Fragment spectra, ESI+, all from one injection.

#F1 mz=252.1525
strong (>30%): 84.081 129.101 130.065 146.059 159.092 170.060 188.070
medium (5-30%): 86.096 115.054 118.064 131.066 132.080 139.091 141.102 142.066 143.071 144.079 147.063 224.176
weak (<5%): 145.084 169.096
Small ions: 132.080 C9H10N+, 118.064 C8H8N+, 86.096 C5H12N+, 84.081 C5H10N+. Often a marker: 84.081 (lysine or pipecolate immonium); isomers are possible. Observed at 3.4 min.

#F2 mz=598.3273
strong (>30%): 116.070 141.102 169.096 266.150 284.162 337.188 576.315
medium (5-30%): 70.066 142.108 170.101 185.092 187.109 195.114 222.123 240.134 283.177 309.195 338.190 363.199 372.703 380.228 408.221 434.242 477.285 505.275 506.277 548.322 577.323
Small ions: 116.070 C5H10NO2+, 70.066 C4H8N+. Often a marker: 70.066 (proline immonium); isomers are possible. Observed at 3.5 min.

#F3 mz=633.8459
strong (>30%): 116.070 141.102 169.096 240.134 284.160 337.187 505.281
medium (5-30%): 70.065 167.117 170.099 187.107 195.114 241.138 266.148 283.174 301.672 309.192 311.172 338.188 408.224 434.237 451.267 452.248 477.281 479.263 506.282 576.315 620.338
Small ions: 116.070 C5H10NO2+, 70.065 C4H8N+. Observed at 3.5 min.

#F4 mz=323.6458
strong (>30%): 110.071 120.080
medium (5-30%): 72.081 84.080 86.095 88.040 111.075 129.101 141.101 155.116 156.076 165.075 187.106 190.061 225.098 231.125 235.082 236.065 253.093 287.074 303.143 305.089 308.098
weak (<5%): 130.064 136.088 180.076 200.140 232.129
Small ions: 120.080 C8H10N+, 110.071 C5H8N3+, 84.080 C5H10N+. Often a marker: 120.080 (phenylalanine immonium), 110.071 (histidine immonium); isomers are possible. Observed at 3.6 min.

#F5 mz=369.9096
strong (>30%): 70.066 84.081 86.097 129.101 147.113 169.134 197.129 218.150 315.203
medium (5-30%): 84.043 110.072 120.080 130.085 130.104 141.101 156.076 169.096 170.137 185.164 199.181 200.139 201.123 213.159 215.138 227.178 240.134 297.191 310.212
Small ions: 169.134 C9H17N2O+, 156.076 C6H10N3O2+, 120.080 C8H10N+, 86.097 C5H12N+, 84.081 C5H10N+, 70.066 C4H8N+. Often a marker: 120.080 (phenylalanine immonium), 86.097 (leucine or isoleucine immonium), 84.081 (lysine or pipecolate immonium); isomers are possible. Observed at 3.6 min.

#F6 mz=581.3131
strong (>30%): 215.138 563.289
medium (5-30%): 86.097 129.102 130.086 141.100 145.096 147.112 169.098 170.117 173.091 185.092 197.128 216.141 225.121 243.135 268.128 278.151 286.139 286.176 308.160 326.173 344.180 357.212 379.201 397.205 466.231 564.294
Small ions: 173.091 C7H13N2O3+, 170.117 C9H16NO2+, 147.112 C6H15N2O2+, 145.096 C6H13N2O2+, 130.086 C6H12NO2+, 129.102 C6H13N2O+, 86.097 C5H12N+. Observed at 3.7 min.

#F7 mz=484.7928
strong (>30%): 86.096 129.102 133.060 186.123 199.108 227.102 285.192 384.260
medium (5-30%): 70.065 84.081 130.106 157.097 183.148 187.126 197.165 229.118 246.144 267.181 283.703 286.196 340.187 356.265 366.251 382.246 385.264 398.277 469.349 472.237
Small ions: 157.097 C7H13N2O2+, 129.102 C6H13N2O+, 86.096 C5H12N+, 70.065 C4H8N+. Often a marker: 86.096 (leucine or isoleucine immonium); isomers are possible. Observed at 3.7 min.

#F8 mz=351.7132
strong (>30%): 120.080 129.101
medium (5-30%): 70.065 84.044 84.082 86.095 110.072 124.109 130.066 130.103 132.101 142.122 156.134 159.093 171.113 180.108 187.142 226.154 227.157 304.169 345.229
Small ions: 130.066 C9H8N+, 120.080 C8H10N+, 86.095 C5H12N+, 84.044 C4H6NO+, 70.065 C4H8N+. Often a marker: 120.080 (phenylalanine immonium), 70.065 (proline immonium); isomers are possible. Observed at 3.7 min.

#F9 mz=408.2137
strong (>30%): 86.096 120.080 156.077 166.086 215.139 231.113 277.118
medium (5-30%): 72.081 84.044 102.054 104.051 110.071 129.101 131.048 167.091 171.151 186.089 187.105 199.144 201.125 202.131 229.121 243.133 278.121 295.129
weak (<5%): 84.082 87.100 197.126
Ion C20H30N3O6+, likely [M+H]+ of C20H29N3O6; structure open. (p = 0.98). Observed at 3.7 min.
Candidates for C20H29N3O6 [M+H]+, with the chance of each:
- 0.17 Ile-Glu-Phe, CCC(C)C(N)C(=O)NC(CCC(=O)O)C(=O)NC(Cc1ccccc1)C(=O)O
- 0.13 Leu-Glu-Phe, CC(C)CC(N)C(=O)NC(CCC(=O)O)C(=O)NC(Cc1ccccc1)C(=O)O
- 0.70 something else
Annotated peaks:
- m/z 72.081 C4H10N+
- m/z 84.044 C4H6NO+
- m/z 86.096 C5H12N+
- m/z 102.054 C4H8NO2+
- m/z 110.071 C5H8N3+
- m/z 120.080 C8H10N+
- m/z 129.101 C6H13N2O+
- m/z 131.048 C9H7O+
- m/z 156.077 C6H10N3O2+
- m/z 166.086 C9H12NO2+
- m/z 199.144 C10H19N2O2+
- m/z 201.125 C12H15N3+•
- m/z 215.139 C10H19N2O3+
- m/z 229.121 C15H17O2+
- m/z 231.113 C13H15N2O2+
- m/z 243.133 C11H19N2O4+
- m/z 277.118 C14H17N2O4+
- m/z 295.129 C14H19N2O5+

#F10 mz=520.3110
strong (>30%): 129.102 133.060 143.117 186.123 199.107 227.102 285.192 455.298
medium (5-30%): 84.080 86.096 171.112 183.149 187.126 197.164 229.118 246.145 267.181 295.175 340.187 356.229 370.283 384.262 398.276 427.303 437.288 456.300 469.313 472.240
Tentative composition C25H46NO10+. This spectrum alone may not be enough to confirm it. Observed at 3.7 min.

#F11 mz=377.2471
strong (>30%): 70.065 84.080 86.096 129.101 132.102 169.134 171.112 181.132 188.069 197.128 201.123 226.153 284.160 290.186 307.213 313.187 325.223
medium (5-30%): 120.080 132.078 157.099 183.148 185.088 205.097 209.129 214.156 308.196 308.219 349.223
Small ions: 171.112 C8H15N2O2+, 120.080 C8H10N+, 86.096 C5H12N+, 84.080 C5H10N+, 70.065 C4H8N+. Often a marker: 120.080 (phenylalanine immonium), 86.096 (leucine or isoleucine immonium), 84.080 (lysine or pipecolate immonium); isomers are possible. Observed at 3.7 min.

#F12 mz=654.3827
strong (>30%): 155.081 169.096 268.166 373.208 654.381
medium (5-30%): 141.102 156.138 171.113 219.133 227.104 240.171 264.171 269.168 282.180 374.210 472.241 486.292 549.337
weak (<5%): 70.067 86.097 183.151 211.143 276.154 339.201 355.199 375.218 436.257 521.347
Small ions: 156.138 C9H18NO+, 141.102 C7H13N2O+. Observed at 3.8 min.

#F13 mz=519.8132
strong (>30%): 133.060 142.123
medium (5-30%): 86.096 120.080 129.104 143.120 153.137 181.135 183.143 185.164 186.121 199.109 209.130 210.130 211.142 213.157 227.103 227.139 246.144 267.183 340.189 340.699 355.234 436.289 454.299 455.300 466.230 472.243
Small ions: 142.123 C8H16NO+, 120.080 C8H10N+, 86.096 C5H12N+. Often a marker: 86.096 (leucine or isoleucine immonium); isomers are possible. Observed at 3.8 min.

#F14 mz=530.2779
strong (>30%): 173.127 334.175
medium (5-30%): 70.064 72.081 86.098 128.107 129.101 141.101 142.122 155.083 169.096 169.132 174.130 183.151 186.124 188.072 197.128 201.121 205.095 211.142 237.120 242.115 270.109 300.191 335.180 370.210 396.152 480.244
Small ions: 128.107 C7H14NO+, 72.081 C4H10N+, 70.064 C4H8N+. Observed at 3.8 min.

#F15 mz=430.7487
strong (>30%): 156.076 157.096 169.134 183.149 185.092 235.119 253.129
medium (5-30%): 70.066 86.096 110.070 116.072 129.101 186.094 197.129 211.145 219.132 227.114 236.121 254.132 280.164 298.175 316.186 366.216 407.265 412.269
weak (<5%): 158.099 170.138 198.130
Small ions: 169.134 C9H17N2O+, 156.076 C6H10N3O2+, 110.070 C5H8N3+, 86.096 C5H12N+. Often a marker: 110.070 (histidine immonium); isomers are possible. Observed at 3.8 min.

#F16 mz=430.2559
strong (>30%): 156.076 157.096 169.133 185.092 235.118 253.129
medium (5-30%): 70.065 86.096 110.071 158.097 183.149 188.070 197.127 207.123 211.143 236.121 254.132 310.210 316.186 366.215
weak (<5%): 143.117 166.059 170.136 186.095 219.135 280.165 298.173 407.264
Tentative composition C20H36N3O7+. This scan alone may not settle the call. (p = 0.65). Observed at 3.8 min.
Candidates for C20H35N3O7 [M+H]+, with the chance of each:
- 0.14 CCCCCCCC(=O)NC(COC1OC(CO)C(O)C(O)C1O)Cc1cnc[nH]1 (in silico)
- 0.86 something else
Annotated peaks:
- m/z 70.065 C4H8N+
- m/z 86.096 C5H12N+
- m/z 110.071 C5H8N3+
- m/z 143.117 C7H15N2O+
- m/z 156.076 C6H10N3O2+
- m/z 157.096 C7H13N2O2+
- m/z 169.133 C9H17N2O+
- m/z 183.149 C10H19N2O+
- m/z 185.092 C8H13N2O3+
- m/z 188.070 C11H10NO2+
- m/z 197.127 C10H17N2O2+
- m/z 211.143 C11H19N2O2+
- m/z 253.129 C13H19NO4+•
- m/z 280.165 C14H22N3O3+
- m/z 316.186 C14H26N3O5+

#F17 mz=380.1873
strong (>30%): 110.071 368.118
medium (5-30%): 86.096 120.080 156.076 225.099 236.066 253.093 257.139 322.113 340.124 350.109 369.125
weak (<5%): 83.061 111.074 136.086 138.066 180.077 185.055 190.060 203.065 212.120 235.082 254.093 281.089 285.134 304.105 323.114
Small ions: 120.080 C8H10N+, 110.071 C5H8N3+, 86.096 C5H12N+. Often a marker: 110.071 (histidine immonium), 86.096 (leucine or isoleucine immonium); isomers are possible. Observed at 3.8 min.

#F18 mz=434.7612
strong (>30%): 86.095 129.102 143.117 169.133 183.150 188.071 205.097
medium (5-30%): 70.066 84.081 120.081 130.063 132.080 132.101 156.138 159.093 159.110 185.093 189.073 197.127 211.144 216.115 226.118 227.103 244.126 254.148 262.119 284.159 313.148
Small ions: 169.133 C9H17N2O+, 143.117 C7H15N2O+, 132.080 C9H10N+, 129.102 C6H13N2O+, 120.081 C8H10N+, 84.081 C5H10N+, 70.066 C4H8N+. Often a marker: 120.081 (phenylalanine immonium), 70.066 (proline immonium); isomers are possible. Observed at 3.8 min.

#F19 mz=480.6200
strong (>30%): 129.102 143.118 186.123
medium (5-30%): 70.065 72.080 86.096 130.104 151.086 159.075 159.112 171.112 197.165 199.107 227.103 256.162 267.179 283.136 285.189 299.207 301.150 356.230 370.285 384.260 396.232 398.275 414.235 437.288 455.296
Small ions: 159.075 C6H11N2O3+, 143.118 C7H15N2O+, 86.096 C5H12N+, 72.080 C4H10N+, 70.065 C4H8N+. Often a marker: 86.096 (leucine or isoleucine immonium); isomers are possible. Observed at 3.9 min.

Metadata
Source given for the study: food metagenome
MS platform: maXis
Study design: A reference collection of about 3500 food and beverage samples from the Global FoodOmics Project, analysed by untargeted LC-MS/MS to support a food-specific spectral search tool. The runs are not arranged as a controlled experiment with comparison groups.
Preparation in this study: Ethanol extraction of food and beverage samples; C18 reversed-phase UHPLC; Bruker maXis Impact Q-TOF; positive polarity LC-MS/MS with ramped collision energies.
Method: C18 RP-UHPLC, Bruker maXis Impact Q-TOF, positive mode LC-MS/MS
Extract: ethanol
Material: food and beverage
Dataset: Global Foodomics dataset 3500
